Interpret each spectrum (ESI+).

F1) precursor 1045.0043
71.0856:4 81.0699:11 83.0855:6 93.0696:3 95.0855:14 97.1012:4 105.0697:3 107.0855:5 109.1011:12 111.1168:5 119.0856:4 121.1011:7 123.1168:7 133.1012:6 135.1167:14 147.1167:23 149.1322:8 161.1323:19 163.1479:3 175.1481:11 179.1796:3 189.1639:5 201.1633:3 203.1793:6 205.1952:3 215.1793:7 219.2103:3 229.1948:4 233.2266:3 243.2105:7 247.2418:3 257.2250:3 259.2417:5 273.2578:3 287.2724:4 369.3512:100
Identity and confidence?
Small ions: 161.1323 C12H17+, 149.1322 C11H17+, 147.1167 C11H15+, 135.1167 C10H15+, 133.1012 C10H13+, 123.1168 C9H15+, 121.1011 C9H13+, 111.1168 C8H15+, 109.1011 C8H13+, 95.0855 C7H11+, 83.0855 C6H11+, 81.0699 C6H9+. Formula: undetermined. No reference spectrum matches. Eluted at 12.4 min. CE 30.

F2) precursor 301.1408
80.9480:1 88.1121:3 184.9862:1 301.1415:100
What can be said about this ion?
The ion is C16H22NaO4+. This ion alone may not settle the call. Eluted at 12.4 min. CE 30.

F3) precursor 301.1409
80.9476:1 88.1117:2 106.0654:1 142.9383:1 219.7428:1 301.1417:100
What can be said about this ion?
The ion is C16H22NaO4+. This ion alone may not settle the call. Eluted at 12.3 min. CE 30.

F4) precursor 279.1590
149.0233:100[C8H5O3+] 167.0348:1 205.0861:2
Identity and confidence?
Likely formula C16H22O4 ([M+H]+, ion C16H23O4+). Likely class: Benzene and substituted derivatives. Estimated probability 0.77. Eluted at 12.4 min. CE 30.
Possible structures for C16H22O4 [M+H]+ (probability): Dibutyl phthalate, CCCCOC(=O)c1ccccc1C(=O)OCCCC 41% | Diisobutyl phthalate, CC(C)COC(=O)c1ccccc1C(=O)OCC(C)C 10% | Octyl hydrogen phthalate, CCCCCCCCOC(=O)c1ccccc1C(=O)O 8% | other 41%

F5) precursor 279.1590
149.0233:100[C8H5O3+] 205.0858:3
Which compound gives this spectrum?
[M+H]+ of C16H22O4; a weak lead is Dibutyl phthalate, CCCCOC(=O)c1ccccc1C(=O)OCCCC or something close to it. Likely class: Benzene and substituted derivatives. Estimated probability 0.62. Eluted at 12.3 min. CE 30.
Possible structures for C16H22O4 [M+H]+ (probability): Dibutyl phthalate, CCCCOC(=O)c1ccccc1C(=O)OCCCC 44% | Diisobutyl phthalate, CC(C)COC(=O)c1ccccc1C(=O)OCC(C)C 6% | Octyl hydrogen phthalate, CCCCCCCCOC(=O)c1ccccc1C(=O)O 5% | other 45%

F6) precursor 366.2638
71.0855:4 88.1120:100[C5H14N+] 216.7932:3
Which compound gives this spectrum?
Ion formula probably C21H36NO4+. Estimated probability 0.90. Eluted at 12.3 min. CE 30.

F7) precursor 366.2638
71.0856:4 88.1121:100[C5H14N+] 216.7929:1
Which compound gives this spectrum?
Ion formula probably C21H36NO4+. Estimated probability 0.90. Eluted at 12.4 min. CE 30.

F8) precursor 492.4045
85.1012:7[C6H13+] 102.1277:100[C6H16N+] 219.0174:2
What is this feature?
Ion formula probably C30H54NO4+. Estimated probability 0.64. Eluted at 12.3 min. CE 30.

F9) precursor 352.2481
74.0964:100[C4H12N+] 80.9479:4 101.9185:1 149.0233:2 213.0735:9 304.2142:1
Which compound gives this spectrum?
Ion formula probably C20H34NO4+. A better scan would help confirm this. Estimated probability 0.90. Eluted at 12.4 min. CE 30.

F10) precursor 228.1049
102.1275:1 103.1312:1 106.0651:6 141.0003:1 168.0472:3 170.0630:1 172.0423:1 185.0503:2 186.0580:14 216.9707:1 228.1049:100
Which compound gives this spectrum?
Neutral losses: C3H6 to 186.0580. Candidate ion formulas, none certain: C11H18NO2S+ (score 0.76, explains 88%). The first would be C11H17NO2S as [M+H]+. Assuming C11H18NO2S+: main product ions: 186.0580 C8H12NO2S+, 172.0423 C7H10NO2S+, 170.0630 C8H12NOS+, 168.0472 C8H10NOS+, 141.0003 C6H5O2S+, 106.0651 C7H8N+. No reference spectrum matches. Eluted at 12.3 min. CE 30.

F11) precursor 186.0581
93.0572:1[C6H7N+•] 106.0651:6[C7H8N+] 168.0474:2[C8H10NOS+] 186.0579:100[C8H12NO2S+ (precursor)]
Annotation?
Ion formula probably C8H12NO2S+. The call may need more than this one scan. Estimated probability 0.82. Eluted at 12.4 min. CE 30.

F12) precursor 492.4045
85.1014:7[C6H13+] 102.1277:100[C6H16N+] 219.0282:1
Identity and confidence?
Ion formula probably C30H54NO4+. Estimated probability 0.77. Eluted at 12.4 min. CE 30.

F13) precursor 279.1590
149.0233:100[C8H5O3+] 167.0338:1 205.0860:2
Best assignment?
Likely formula C16H22O4 ([M+H]+, ion C16H23O4+). Likely class: Benzene and substituted derivatives. Estimated probability 0.77. Eluted at 12.4 min. CE 30.
Possible structures for C16H22O4 [M+H]+ (probability): Dibutyl phthalate, CCCCOC(=O)c1ccccc1C(=O)OCCCC 44% | Diisobutyl phthalate, CC(C)COC(=O)c1ccccc1C(=O)OCC(C)C 9% | Octyl hydrogen phthalate, CCCCCCCCOC(=O)c1ccccc1C(=O)O 6% | other 41%

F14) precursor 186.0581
93.0572:1[C6H7N+•] 106.0651:6[C7H8N+] 168.0475:2[C8H10NOS+] 186.0580:100[C8H12NO2S+ (precursor)]
Best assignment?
Ion formula probably C8H12NO2S+. The call may need more than this one scan. Estimated probability 0.82. Eluted at 12.3 min. CE 30.

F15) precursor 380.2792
85.1012:13[C6H13+] 102.1278:100[C6H16N+] 215.1480:1 215.1726:1
What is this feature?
Ion formula probably C22H38NO4+. Estimated probability 0.81. Eluted at 12.3 min. CE 30.

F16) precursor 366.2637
71.0855:4 88.1121:100[C5H14N+] 216.7857:1 216.8067:1
What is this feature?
Ion formula probably C21H36NO4+. A better scan would help confirm this. Estimated probability 0.90. Eluted at 12.3 min. CE 30.

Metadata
Organism or sample type: Homo sapiens
Instrument: Thermo Q Exactive HF hybrid Orbitrap
Study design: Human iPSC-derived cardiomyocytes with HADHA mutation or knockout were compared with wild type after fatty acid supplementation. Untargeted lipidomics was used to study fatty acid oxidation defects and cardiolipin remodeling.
Sample metadata: time: 6 days; genotype: HADHA knockout; mass range: lowmz; treatment: fatty acid supplementation; method: reversed phase C18, positive mode; material: iPSC-derived cardiomyocytes
Data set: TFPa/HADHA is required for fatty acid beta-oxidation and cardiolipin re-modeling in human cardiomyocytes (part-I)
